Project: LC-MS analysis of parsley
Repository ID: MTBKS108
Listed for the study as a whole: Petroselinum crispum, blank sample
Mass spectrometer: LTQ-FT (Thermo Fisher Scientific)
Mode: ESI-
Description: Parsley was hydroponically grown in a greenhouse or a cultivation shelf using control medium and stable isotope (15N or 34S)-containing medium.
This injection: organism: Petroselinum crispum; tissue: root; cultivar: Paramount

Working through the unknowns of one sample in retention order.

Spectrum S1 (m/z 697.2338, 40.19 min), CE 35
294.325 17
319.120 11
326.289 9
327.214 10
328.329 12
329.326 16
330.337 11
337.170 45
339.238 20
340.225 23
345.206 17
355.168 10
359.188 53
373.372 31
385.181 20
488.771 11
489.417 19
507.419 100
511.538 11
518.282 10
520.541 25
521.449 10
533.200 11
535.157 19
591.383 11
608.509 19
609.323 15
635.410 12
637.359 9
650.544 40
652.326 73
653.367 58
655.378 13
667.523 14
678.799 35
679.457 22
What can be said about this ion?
Fragments: 359.188 C21H27O5-, 319.120 C17H19O6-. Tentative composition C32H41O17-. Some main peaks are unassigned, so the spectrum may be mixed.

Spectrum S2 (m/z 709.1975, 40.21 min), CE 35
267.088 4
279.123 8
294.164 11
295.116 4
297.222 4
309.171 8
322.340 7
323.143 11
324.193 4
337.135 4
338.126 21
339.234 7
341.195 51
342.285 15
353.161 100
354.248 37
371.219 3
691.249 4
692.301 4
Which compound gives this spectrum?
Tentative composition C32H37O18-. This scan alone may not settle the call.

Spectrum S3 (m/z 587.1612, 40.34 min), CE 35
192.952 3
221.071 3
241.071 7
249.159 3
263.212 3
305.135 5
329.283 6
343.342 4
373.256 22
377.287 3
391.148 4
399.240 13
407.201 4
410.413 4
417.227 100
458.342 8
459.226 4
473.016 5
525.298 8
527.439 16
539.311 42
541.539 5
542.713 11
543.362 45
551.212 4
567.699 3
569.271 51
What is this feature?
Fragment formulas: 305.135 C24H17-, 241.071 C11H13O6-. Tentative composition C25H31O16-. Some main peaks are unassigned, so the spectrum may be mixed.

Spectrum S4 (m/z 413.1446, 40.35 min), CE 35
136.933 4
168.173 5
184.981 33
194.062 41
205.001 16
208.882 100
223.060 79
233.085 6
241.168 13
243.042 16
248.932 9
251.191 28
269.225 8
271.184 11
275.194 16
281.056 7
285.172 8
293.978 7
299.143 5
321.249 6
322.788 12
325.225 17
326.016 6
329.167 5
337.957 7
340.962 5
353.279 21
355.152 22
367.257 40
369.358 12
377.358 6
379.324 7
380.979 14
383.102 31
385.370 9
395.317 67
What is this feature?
Tentative composition C19H25O10-. Some main peaks are unassigned, so the spectrum may be mixed.

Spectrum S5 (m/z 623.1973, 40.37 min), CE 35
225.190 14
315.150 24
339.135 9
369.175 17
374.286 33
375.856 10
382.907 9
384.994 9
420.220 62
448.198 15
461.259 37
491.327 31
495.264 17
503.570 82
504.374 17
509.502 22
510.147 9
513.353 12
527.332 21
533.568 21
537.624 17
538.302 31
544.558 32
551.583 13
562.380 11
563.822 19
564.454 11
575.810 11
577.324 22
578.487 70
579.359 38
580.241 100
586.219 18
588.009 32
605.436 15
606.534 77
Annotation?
Tentative composition C29H35O15-. Some main peaks are unassigned, so the spectrum may be mixed.

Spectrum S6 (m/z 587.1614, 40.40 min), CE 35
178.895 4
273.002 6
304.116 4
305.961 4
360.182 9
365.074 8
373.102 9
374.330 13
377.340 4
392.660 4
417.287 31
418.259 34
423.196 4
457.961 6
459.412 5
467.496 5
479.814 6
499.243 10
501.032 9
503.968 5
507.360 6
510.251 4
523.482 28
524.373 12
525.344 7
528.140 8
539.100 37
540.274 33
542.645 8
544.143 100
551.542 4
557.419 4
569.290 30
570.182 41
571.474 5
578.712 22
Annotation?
Tentative composition C25H31O16-. Some main peaks are unassigned, so the spectrum may be mixed.

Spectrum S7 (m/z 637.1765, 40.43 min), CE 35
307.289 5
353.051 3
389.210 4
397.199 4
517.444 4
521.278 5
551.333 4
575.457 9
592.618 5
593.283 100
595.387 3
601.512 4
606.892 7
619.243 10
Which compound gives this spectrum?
Tentative composition C29H33O16-. Some main peaks are unassigned, so the spectrum may be mixed.

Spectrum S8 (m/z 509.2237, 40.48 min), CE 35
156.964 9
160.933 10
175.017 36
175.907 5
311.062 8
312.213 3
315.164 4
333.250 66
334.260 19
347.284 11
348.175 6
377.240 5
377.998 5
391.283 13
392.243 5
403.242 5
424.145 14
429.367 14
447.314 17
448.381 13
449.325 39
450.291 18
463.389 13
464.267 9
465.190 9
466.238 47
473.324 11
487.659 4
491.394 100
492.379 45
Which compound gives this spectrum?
The ion is C22H37O13-. This scan alone may not settle the call. Some main peaks are unassigned, so the spectrum may be mixed.

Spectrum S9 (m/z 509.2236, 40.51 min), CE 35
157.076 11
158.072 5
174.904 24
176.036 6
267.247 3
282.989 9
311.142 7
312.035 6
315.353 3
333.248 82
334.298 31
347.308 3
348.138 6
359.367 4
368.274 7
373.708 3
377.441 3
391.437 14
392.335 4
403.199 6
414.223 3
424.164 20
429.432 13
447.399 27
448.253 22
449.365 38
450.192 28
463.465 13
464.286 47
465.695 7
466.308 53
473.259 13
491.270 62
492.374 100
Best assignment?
The ion is C22H37O13-. This scan alone may not settle the call. Some main peaks are unassigned, so the spectrum may be mixed.

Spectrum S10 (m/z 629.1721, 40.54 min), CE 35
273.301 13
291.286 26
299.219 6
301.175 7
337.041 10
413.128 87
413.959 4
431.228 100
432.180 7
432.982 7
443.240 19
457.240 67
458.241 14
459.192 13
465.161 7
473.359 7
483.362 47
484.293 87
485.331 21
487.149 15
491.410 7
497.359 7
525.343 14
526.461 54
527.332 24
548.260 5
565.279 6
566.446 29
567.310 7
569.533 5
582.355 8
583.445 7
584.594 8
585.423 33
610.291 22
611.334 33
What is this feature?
Tentative composition C27H33O17-. This ion alone may not settle the call. Some main peaks are unassigned, so the spectrum may be mixed.

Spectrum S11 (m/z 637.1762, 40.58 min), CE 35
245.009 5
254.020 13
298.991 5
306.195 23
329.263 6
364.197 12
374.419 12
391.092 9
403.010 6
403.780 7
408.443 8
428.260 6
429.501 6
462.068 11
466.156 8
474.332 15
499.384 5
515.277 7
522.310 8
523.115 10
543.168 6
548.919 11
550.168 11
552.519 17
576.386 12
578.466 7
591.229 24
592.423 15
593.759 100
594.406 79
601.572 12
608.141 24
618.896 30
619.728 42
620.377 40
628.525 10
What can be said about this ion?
Tentative composition C29H33O16-. Some main peaks are unassigned, so the spectrum may be mixed.

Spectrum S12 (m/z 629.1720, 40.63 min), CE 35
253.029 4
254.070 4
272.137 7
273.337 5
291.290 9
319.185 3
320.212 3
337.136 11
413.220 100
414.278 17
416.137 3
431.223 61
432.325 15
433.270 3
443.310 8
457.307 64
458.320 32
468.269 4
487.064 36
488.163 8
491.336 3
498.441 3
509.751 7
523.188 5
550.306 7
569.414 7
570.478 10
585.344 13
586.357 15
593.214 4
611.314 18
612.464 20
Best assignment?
Tentative composition C27H33O17-. This ion alone may not settle the call. Some main peaks are unassigned, so the spectrum may be mixed.

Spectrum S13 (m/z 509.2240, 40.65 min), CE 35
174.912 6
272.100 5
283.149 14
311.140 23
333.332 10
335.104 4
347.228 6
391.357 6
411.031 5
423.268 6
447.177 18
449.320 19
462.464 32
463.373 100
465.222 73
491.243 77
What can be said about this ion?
Tentative composition C22H37O13-. This scan alone may not settle the call. Some main peaks are unassigned, so the spectrum may be mixed.

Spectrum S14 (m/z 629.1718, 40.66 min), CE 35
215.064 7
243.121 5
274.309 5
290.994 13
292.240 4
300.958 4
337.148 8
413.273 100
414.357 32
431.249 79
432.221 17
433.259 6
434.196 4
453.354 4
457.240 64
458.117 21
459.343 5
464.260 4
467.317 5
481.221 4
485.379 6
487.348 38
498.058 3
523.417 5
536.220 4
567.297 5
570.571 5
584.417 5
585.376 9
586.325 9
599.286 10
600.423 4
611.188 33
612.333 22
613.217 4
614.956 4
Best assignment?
Tentative composition C27H33O17-. This ion alone may not settle the call. Some main peaks are unassigned, so the spectrum may be mixed.

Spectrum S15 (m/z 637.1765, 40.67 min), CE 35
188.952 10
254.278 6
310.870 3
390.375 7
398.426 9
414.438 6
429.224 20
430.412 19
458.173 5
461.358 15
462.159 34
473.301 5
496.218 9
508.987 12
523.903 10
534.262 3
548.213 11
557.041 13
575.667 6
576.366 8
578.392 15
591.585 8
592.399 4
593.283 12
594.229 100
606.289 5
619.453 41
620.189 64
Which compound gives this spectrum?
Tentative composition C29H33O16-. Some main peaks are unassigned, so the spectrum may be mixed.
